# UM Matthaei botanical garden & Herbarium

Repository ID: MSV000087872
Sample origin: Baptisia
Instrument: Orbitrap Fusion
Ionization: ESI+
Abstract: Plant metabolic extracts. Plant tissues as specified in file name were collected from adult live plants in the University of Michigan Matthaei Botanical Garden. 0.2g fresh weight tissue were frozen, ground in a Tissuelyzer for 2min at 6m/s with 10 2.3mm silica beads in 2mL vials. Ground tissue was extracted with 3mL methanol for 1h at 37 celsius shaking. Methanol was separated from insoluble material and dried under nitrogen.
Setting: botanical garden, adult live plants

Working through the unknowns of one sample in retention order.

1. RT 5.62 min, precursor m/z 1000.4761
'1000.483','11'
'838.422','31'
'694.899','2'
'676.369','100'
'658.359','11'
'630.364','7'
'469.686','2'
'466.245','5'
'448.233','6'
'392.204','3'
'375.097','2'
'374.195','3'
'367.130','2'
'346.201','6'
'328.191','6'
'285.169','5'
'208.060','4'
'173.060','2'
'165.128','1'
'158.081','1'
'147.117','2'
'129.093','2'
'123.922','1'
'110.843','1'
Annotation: Precursor loses C6H10O5 to 838.422, C12H20O10 to 676.369.

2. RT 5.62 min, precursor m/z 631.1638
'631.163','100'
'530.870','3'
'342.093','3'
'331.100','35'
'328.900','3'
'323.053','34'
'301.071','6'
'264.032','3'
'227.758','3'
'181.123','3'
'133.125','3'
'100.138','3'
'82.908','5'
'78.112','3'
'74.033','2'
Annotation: C28H32NaO15+; most likely C28H32O15 as [M+Na]+. No structure assigned.
Peaks:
  631.163: precursor
  331.100: C12H20NaO9+
  323.053: C16H12NaO6+
  301.071: C16H13O6+
  181.123: C11H17O2+
Ranked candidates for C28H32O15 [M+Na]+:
  Diosmin, COc1ccc(-c2cc(=O)c3c(O)cc(OC4OC(COC5OC(C)C(O)C(O)C5O)C(O)C(O)C4O)cc3o2)cc1O (17%)
  COc1ccc(-c2oc3cc(OC4OC(CO)C(O)C(O)C4OC4OC(C)C(O)C(O)C4O)cc(O)c3c(=O)c2O)cc1 (12%)
  4',5,7-trihydroxy-3-methoxyflavone-7-O-rutinoside, COc1c(-c2ccc(O)cc2)oc2cc(OC3OC(COC4OC(C)C(O)C(O)C4O)C(O)C(O)C3O)cc(O)c2c1=O (8%)
  COc1ccc(-c2oc3cc(OC4OC(C)C(O)C(O)C4O)cc(O)c3c(=O)c2OC2OC(CO)C(O)C(O)C2O)cc1 (6%)
  COc1ccc(-c2cc(=O)c3c(O)cc(OC4OCC(O)(COC5OC(C)C(O)C(O)C5O)C(O)C4O)cc3o2)cc1O (4%)
  not listed (53%)

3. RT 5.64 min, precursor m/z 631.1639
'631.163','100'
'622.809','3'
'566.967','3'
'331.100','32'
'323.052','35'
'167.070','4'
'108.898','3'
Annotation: C28H32NaO15+; most likely C28H32O15 as [M+Na]+. No structure assigned. Class: Flavonoids.
Peaks:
  631.163: precursor
  331.100: C12H20NaO9+
  323.052: C16H12NaO6+
  167.070: C9H11O3+
Ranked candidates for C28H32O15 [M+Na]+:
  COc1ccc(-c2oc3cc(OC4OC(CO)C(O)C(O)C4OC4OC(C)C(O)C(O)C4O)cc(O)c3c(=O)c2O)cc1 (10%)
  not listed (90%)

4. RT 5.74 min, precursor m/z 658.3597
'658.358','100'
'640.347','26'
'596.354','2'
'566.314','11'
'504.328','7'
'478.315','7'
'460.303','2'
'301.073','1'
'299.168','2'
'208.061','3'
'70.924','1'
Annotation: Candidate ion formulas, none certain: C31H57NNaO10S+ (score 0.11, explains 95%).

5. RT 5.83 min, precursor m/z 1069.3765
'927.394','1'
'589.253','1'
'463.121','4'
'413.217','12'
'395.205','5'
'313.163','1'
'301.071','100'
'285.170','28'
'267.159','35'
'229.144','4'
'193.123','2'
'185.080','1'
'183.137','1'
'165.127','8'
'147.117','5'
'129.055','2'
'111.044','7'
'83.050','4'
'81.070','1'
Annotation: Fragments with one fitting formula: 165.127 C11H17O+, 147.117 C11H15+, 111.044 C6H7O2+.

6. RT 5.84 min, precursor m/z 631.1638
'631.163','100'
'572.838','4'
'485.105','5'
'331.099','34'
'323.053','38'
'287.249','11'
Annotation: C28H32NaO15+; most likely C28H32O15 as [M+Na]+. No structure assigned. Class: Flavonoids.
Peaks:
  631.163: precursor
  485.105: C22H22NaO11+ (loss of C6H10O4)
  331.099: C12H20NaO9+
  323.053: C16H12NaO6+
Ranked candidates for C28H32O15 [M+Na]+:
  COc1ccc(-c2oc3cc(OC4OC(CO)C(O)C(O)C4OC4OC(C)C(O)C(O)C4O)cc(O)c3c(=O)c2O)cc1 (10%)
  not listed (90%)

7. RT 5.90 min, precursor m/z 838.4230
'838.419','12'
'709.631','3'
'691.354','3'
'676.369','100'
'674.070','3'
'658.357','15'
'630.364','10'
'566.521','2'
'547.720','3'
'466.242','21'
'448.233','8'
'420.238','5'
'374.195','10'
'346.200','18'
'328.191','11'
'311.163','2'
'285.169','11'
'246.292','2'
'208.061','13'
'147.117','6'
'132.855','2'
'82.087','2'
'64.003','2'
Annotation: Precursor loses C6H10O5 to 676.369. Fragments with one fitting formula: 147.117 C11H15+.

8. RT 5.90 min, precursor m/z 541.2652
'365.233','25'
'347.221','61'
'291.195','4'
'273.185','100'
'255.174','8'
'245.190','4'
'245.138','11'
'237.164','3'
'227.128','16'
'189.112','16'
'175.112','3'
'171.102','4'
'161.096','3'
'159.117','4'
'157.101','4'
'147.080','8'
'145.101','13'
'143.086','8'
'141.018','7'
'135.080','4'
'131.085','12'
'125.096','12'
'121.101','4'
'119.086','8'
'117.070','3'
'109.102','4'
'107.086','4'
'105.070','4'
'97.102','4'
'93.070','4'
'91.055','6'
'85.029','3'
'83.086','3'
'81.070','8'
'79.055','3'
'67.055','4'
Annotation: Ion formula probably C27H41O11+.
Peaks:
  365.233: C21H33O5+ (loss of C6H8O6)
  347.221: C21H31O4+ (loss of C6H10O7)
  273.185: C18H25O2+
  255.174: C18H23O+
  245.138: C12H21O5+
  227.128: C12H19O4+
  189.112: C9H17O4+
  171.102: C9H15O3+
  159.117: C12H15+
  147.080: C10H11O+
  145.101: C11H13+
  143.086: C11H11+
  141.018: C6H5O4+
  135.080: C9H11O+
  131.085: C10H11+
  125.096: C8H13O+
  119.086: C9H11+
  107.086: C8H11+
  105.070: C8H9+
  97.102: C7H13+
  91.055: C7H7+
  81.070: C6H9+
  67.055: C5H7+

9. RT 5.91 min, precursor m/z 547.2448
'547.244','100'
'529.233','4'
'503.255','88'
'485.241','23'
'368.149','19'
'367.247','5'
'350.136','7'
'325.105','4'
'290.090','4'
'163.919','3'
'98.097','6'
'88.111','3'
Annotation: Precursor loses CO2 to 503.255. Fragments with one fitting formula: 98.097 C6H12N+.

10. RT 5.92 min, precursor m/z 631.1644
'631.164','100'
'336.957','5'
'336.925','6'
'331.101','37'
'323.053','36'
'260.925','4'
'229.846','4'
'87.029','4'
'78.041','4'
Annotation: [M+Na]+ of C28H32O15; probably Diosmin, COc1ccc(-c2cc(=O)c3c(O)cc(OC4OC(COC5OC(C)C(O)C(O)C5O)C(O)C(O)C4O)cc3o2)cc1O or a near isomer. Class: Flavonoids. A better scan would help confirm this.
Peaks:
  631.164: precursor
  331.101: C12H20NaO9+
  323.053: C16H12NaO6+
Ranked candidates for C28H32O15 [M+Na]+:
  Diosmin, COc1ccc(-c2cc(=O)c3c(O)cc(OC4OC(COC5OC(C)C(O)C(O)C5O)C(O)C(O)C4O)cc3o2)cc1O (37%)
  COc1ccc(-c2oc3cc(OC4OC(CO)C(O)C(O)C4OC4OC(C)C(O)C(O)C4O)cc(O)c3c(=O)c2O)cc1 (8%)
  4',5,7-trihydroxy-3-methoxyflavone-7-O-rutinoside, COc1c(-c2ccc(O)cc2)oc2cc(OC3OC(COC4OC(C)C(O)C(O)C4O)C(O)C(O)C3O)cc(O)c2c1=O (8%)
  COc1ccc(-c2cc(=O)c3c(O)c(OC4OC(COC5OC(C)C(O)C(O)C5O)C(O)C(O)C4O)c(O)cc3o2)cc1 (4%)
  COc1ccc(-c2cc(=O)c3c(O)cc(OC4OCC(O)(COC5OC(C)C(O)C(O)C5O)C(O)C4O)cc3o2)cc1O (3%)
  not listed (40%)

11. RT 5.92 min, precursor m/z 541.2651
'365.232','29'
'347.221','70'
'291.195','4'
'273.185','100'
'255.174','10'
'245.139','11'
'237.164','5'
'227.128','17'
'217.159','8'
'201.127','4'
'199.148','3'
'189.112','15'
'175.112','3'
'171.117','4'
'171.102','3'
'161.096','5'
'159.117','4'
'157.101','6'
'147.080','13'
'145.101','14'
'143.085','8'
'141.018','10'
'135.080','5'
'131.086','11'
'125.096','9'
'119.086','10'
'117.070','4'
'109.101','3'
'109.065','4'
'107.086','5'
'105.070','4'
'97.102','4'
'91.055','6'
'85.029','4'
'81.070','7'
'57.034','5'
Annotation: Ion formula probably C27H41O11+.
Peaks:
  365.232: C21H33O5+ (loss of C6H8O6)
  347.221: C21H31O4+ (loss of C6H10O7)
  291.195: C18H27O3+
  273.185: C18H25O2+
  255.174: C18H23O+
  245.139: C12H21O5+
  237.164: C18H21+
  227.128: C12H19O4+
  217.159: C15H21O+
  189.112: C9H17O4+
  161.096: C11H13O+
  157.101: C12H13+
  147.080: C10H11O+
  145.101: C11H13+
  143.085: C11H11+
  141.018: C6H5O4+
  135.080: C9H11O+
  131.086: C10H11+
  125.096: C8H13O+
  119.086: C9H11+
  117.070: C9H9+
  109.065: C7H9O+
  107.086: C8H11+
  105.070: C8H9+
  97.102: C7H13+
  91.055: C7H7+
  85.029: C4H5O2+
  81.070: C6H9+
  57.034: C3H5O+

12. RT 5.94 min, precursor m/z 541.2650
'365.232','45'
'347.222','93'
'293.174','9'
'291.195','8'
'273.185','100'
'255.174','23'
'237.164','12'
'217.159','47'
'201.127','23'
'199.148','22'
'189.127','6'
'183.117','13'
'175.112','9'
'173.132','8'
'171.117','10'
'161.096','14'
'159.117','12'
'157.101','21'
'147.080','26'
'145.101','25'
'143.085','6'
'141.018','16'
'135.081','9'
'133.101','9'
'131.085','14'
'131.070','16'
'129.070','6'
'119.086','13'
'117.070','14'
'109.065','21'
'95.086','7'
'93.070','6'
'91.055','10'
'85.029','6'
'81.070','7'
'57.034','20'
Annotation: Ion formula probably C27H41O11+.
Peaks:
  365.232: C21H33O5+ (loss of C6H8O6)
  347.222: C21H31O4+ (loss of C6H10O7)
  293.174: C17H25O4+
  291.195: C18H27O3+
  273.185: C18H25O2+
  255.174: C18H23O+
  237.164: C18H21+
  217.159: C15H21O+
  201.127: C14H17O+
  199.148: C15H19+
  189.127: C13H17O+
  183.117: C14H15+
  175.112: C12H15O+
  173.132: C13H17+
  171.117: C13H15+
  161.096: C11H13O+
  159.117: C12H15+
  157.101: C12H13+
  147.080: C10H11O+
  145.101: C11H13+
  143.085: C11H11+
  141.018: C6H5O4+
  135.081: C9H11O+
  133.101: C10H13+
  131.085: C10H11+
  131.070: C6H11O3+
  129.070: C10H9+
  119.086: C9H11+
  117.070: C9H9+
  109.065: C7H9O+
  95.086: C7H11+
  93.070: C7H9+
  91.055: C7H7+
  85.029: C4H5O2+
  81.070: C6H9+
  57.034: C3H5O+

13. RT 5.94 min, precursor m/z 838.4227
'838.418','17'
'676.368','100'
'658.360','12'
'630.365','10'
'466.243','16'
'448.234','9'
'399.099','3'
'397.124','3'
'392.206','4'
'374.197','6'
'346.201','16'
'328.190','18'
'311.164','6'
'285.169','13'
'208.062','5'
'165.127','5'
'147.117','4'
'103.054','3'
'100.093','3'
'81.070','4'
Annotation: Precursor loses C6H10O5 to 676.368, C6H12O6 to 658.360.

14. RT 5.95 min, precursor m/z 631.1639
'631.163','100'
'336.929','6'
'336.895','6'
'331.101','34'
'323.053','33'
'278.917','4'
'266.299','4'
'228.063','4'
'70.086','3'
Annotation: C28H32NaO15+; most likely C28H32O15 as [M+Na]+. No structure assigned. Class: Flavonoids.
Peaks:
  631.163: precursor
  331.101: C14H19O9+
  323.053: C16H12NaO6+
  228.063: C10H12O6+•
Ranked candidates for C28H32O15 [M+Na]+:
  COc1ccc(-c2oc3cc(OC4OC(CO)C(O)C(O)C4OC4OC(C)C(O)C(O)C4O)cc(O)c3c(=O)c2O)cc1 (10%)
  not listed (90%)

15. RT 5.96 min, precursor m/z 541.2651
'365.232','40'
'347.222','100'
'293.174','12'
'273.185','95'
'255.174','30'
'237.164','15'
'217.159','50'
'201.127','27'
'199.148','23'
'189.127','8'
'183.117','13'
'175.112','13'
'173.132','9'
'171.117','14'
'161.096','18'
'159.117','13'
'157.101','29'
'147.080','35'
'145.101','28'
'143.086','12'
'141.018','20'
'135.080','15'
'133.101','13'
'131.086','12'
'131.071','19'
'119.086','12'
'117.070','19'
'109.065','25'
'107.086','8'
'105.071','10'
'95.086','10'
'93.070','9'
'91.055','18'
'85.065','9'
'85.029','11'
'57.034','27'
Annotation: Ion formula probably C27H41O11+.
Peaks:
  365.232: C21H33O5+ (loss of C6H8O6)
  347.222: C21H31O4+ (loss of C6H10O7)
  273.185: C18H25O2+
  255.174: C18H23O+
  237.164: C18H21+
  217.159: C15H21O+
  201.127: C14H17O+
  199.148: C15H19+
  189.127: C13H17O+
  183.117: C14H15+
  175.112: C12H15O+
  173.132: C13H17+
  171.117: C13H15+
  161.096: C11H13O+
  159.117: C12H15+
  157.101: C12H13+
  147.080: C10H11O+
  145.101: C11H13+
  143.086: C11H11+
  141.018: C6H5O4+
  135.080: C9H11O+
  133.101: C10H13+
  131.086: C10H11+
  131.071: C6H11O3+
  119.086: C9H11+
  117.070: C9H9+
  109.065: C7H9O+
  107.086: C8H11+
  105.071: C8H9+
  95.086: C7H11+
  93.070: C7H9+
  91.055: C7H7+
  85.065: C5H9O+
  85.029: C4H5O2+
  57.034: C3H5O+

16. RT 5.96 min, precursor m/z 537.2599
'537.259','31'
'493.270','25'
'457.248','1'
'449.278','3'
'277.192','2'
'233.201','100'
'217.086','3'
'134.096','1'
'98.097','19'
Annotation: Precursor loses CO2 to 493.270. Candidate ion formulas, none certain: C30H37N2O7+ (score 0.60, explains 94%). Assuming C30H37N2O7+: peaks explained: 493.270 C29H37N2O5+, 233.201 C15H25N2+, 98.097 C6H12N+.
